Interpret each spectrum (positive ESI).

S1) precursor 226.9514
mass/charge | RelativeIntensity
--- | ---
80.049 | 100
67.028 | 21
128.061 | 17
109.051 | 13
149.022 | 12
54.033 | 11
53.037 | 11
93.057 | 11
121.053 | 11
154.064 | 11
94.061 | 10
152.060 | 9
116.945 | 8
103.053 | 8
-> Not annotated. Eluted at 17.2 min.

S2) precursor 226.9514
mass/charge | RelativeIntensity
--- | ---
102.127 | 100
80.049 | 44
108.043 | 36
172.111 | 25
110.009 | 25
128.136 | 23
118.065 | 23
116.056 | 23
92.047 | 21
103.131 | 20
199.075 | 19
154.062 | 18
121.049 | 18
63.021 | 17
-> Unassigned. Eluted at 18.1 min.

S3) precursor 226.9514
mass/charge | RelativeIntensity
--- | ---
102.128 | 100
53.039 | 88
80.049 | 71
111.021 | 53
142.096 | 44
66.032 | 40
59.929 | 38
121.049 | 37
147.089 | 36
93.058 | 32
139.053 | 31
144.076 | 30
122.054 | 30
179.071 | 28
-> No confident match or formula. Eluted at 17.3 min.

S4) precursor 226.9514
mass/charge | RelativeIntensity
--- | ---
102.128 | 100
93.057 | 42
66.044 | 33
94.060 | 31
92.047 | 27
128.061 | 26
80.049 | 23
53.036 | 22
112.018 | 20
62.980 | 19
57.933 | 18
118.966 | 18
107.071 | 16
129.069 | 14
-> No confident match or formula. Eluted at 17.4 min.

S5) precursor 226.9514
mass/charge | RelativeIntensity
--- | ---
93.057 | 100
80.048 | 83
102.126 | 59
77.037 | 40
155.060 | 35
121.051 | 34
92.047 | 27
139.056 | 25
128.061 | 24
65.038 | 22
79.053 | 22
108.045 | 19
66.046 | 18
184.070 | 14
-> No confident match or formula. Eluted at 17.6 min.

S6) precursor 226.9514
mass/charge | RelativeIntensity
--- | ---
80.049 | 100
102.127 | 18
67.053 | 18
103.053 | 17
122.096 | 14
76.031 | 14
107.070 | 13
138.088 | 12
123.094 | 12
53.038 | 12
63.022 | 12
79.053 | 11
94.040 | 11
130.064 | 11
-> Unassigned. Eluted at 17.8 min.

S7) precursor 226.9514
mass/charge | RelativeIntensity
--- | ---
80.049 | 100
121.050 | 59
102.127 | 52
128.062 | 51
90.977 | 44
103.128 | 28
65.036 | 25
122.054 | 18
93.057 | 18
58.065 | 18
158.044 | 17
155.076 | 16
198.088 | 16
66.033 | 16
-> Not annotated. Eluted at 18.2 min.

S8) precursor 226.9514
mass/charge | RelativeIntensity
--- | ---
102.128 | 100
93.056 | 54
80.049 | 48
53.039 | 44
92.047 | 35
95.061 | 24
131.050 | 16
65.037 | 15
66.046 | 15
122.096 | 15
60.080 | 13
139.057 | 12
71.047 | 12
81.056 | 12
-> No annotation. Eluted at 17.6 min.

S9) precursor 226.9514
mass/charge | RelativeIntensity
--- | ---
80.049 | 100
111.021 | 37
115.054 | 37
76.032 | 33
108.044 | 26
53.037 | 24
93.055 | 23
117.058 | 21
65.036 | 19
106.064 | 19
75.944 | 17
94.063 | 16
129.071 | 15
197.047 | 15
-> Unknown. Eluted at 16.9 min.

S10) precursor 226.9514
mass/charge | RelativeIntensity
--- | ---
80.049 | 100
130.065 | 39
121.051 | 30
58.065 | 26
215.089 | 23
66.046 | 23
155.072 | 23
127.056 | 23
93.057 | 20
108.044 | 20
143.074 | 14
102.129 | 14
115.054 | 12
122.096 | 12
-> Unassigned. Eluted at 17.5 min.

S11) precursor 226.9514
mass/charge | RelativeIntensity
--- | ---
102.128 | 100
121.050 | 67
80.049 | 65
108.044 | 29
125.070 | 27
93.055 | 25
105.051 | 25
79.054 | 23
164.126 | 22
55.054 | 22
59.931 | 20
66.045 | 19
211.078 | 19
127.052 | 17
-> Not annotated. Eluted at 17.9 min.

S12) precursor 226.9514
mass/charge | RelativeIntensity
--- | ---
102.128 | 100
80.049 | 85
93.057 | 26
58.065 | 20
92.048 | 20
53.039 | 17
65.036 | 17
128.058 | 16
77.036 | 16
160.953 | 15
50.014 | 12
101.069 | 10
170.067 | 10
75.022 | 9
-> Unassigned. Eluted at 17.3 min.

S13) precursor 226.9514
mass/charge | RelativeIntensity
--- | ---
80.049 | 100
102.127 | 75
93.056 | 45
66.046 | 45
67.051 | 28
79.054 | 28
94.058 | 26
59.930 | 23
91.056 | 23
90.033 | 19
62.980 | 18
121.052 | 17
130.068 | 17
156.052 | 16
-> Not annotated. Eluted at 18.0 min.

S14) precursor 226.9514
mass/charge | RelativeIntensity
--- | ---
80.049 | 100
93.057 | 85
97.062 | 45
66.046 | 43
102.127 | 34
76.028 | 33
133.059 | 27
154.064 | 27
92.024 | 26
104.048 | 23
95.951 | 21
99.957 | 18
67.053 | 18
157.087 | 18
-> Unknown. Eluted at 17.5 min.

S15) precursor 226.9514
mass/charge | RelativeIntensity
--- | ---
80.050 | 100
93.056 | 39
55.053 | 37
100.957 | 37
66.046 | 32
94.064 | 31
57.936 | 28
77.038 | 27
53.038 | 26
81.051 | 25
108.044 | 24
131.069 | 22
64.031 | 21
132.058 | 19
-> Unknown. Eluted at 16.7 min.

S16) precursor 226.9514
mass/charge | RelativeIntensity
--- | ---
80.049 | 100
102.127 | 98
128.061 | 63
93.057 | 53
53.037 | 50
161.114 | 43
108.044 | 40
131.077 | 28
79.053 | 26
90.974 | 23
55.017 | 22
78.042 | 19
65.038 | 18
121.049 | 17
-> No confident match or formula. Eluted at 17.8 min.

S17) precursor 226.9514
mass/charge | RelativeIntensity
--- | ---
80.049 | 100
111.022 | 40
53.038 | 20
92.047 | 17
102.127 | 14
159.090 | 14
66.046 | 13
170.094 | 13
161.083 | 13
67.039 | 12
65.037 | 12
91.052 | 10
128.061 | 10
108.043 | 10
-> Unassigned. Eluted at 17.1 min.

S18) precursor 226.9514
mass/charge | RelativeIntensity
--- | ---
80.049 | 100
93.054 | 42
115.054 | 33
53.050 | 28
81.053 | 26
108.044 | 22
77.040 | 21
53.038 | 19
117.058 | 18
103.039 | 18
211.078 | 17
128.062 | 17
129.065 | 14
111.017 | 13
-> No annotation. Eluted at 16.9 min.

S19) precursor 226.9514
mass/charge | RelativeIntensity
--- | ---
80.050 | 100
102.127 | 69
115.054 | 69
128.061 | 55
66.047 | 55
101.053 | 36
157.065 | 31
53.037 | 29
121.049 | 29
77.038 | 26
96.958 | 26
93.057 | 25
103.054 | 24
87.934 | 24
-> No confident match or formula. Eluted at 17.0 min.

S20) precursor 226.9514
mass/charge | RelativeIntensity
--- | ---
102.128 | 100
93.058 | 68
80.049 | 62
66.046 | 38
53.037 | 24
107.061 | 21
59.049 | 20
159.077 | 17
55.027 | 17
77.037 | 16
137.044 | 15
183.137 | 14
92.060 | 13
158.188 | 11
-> Unassigned. Eluted at 18.0 min.

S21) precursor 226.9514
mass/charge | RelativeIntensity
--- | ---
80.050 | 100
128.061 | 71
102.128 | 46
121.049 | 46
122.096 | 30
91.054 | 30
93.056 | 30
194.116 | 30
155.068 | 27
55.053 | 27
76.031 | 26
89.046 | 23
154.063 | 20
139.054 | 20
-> No confident match or formula. Eluted at 17.7 min.

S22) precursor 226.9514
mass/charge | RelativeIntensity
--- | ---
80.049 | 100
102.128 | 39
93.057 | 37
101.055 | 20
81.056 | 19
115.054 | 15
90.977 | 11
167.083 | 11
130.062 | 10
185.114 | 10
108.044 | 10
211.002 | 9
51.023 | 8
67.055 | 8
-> Unknown. Eluted at 17.9 min.

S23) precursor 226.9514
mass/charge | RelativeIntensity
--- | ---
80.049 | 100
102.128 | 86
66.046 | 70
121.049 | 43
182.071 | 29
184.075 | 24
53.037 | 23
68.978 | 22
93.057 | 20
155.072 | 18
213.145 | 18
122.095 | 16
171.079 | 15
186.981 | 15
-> Unassigned. Eluted at 18.1 min.

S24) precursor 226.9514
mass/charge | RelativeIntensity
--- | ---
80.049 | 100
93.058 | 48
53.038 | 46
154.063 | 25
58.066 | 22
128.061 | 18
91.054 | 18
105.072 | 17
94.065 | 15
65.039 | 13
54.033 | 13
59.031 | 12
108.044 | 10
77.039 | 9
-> Not annotated. Eluted at 16.8 min.

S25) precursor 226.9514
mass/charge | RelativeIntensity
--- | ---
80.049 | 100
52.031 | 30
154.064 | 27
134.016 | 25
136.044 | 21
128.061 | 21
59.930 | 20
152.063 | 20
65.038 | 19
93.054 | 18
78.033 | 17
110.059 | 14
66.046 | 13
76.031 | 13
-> No annotation. Eluted at 16.8 min.

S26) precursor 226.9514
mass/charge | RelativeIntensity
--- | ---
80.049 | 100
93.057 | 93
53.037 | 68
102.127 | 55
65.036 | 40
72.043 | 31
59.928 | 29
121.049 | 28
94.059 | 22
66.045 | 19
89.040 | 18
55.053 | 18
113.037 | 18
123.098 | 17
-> No confident match or formula. Eluted at 17.2 min.

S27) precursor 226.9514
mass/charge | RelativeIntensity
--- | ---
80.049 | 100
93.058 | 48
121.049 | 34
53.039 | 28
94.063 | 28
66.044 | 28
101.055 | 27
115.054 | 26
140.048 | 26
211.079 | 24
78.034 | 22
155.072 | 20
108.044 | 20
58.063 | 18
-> Not annotated. Eluted at 17.0 min.

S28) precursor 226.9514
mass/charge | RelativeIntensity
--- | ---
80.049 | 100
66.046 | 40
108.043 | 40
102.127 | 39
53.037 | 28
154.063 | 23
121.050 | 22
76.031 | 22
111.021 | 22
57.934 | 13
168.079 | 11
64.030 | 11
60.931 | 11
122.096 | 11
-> Unassigned. Eluted at 17.4 min.

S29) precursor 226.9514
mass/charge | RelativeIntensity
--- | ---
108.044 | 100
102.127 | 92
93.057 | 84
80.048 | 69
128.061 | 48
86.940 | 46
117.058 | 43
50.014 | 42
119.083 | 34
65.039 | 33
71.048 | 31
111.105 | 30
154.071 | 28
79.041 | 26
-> No confident match or formula. Eluted at 17.1 min.

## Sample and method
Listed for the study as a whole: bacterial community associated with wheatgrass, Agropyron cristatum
Mass spectrometer: Agilent iFunnel 6550 Q-ToF LC/MS System
Study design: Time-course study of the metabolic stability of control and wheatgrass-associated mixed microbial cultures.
Run details: material: mixed microbial culture
Study: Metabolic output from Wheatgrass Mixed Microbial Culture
